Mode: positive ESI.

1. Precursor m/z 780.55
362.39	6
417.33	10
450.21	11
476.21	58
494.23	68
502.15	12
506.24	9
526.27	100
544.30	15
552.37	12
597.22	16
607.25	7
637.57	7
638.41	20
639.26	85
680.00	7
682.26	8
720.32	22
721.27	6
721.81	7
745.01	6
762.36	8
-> Best ion formula, uncertain: C44H79NO8P+. This scan alone may not settle the call. It comes off at 1116 s.

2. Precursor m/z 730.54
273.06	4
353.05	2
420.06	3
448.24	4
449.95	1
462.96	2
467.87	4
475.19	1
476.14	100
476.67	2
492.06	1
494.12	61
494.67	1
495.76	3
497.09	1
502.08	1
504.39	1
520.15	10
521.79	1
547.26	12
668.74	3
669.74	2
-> Best ion formula, uncertain: C40H77NO8P+. This scan alone may not settle the call. It comes off at 1118 s.

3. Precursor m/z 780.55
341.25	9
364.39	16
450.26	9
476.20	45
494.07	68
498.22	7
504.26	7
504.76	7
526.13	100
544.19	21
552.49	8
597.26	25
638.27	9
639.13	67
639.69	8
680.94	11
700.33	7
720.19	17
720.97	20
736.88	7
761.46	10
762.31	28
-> Best ion formula, uncertain: C44H79NO8P+. This scan alone may not settle the call. It comes off at 1119 s.

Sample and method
Species: Homo sapiens
Preparation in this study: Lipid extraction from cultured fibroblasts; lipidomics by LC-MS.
Treatment: human cytomegalovirus infection
Material: fibroblast cells
Data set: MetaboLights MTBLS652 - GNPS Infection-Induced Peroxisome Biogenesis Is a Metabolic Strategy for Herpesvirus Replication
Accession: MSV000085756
